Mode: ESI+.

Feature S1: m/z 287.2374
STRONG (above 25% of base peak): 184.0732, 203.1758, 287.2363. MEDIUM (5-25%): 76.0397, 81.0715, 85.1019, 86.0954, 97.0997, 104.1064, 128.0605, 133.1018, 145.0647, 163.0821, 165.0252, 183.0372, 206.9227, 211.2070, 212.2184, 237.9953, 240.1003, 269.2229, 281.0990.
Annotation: Fragments with one fitting formula: 133.1018 C10H13+, 85.1019 C6H13+, 76.0397 C2H6NO2+. Elutes at 490 s.

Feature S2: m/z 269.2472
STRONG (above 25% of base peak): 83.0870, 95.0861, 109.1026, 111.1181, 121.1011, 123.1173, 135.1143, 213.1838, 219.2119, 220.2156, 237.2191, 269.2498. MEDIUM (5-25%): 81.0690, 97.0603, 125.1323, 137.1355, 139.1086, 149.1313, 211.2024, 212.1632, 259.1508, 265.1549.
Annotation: Neutral losses: C4H8 to 213.1838. Fragments with one fitting formula: 125.1323 C9H17+, 123.1173 C9H15+, 95.0861 C7H11+. Elutes at 543 s.

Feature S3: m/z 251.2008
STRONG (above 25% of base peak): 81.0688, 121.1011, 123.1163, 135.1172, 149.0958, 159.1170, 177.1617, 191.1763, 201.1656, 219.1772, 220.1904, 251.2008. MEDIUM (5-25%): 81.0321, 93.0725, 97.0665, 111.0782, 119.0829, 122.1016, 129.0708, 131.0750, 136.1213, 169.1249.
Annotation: Composition C16H27O2+; not identified further. Some main peaks are unassigned, so the spectrum may be mixed. Elutes at 566 s.

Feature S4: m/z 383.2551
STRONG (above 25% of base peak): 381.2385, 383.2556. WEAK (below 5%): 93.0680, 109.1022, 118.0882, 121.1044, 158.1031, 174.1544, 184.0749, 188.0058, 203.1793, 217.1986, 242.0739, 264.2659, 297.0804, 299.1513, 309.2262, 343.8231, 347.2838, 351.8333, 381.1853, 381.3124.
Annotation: Best ion formula, uncertain: C23H36NaO3+. A better scan would help confirm this. Elutes at 588 s.

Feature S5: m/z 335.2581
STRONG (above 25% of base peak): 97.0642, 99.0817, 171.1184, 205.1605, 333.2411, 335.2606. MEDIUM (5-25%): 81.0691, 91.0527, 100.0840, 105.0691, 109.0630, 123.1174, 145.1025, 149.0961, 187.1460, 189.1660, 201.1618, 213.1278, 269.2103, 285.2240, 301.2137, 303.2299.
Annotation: Best ion formula, uncertain: C21H35O3+. Elutes at 597 s.

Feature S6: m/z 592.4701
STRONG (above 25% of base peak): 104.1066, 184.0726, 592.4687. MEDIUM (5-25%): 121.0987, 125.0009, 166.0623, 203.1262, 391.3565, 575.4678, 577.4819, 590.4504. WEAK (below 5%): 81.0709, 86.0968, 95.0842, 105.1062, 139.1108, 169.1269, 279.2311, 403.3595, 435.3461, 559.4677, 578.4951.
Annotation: Probably LPC O-24:1, C32H66NO6P, as [M+H]+. Elutes at 676 s.

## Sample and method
Organism or sample type: Homo sapiens
Acquired on: maXis 4G
Preparation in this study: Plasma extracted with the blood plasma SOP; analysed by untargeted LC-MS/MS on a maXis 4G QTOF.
Clinical group: healthy
Material: blood plasma
Dataset: Nobel twin study blood plasma
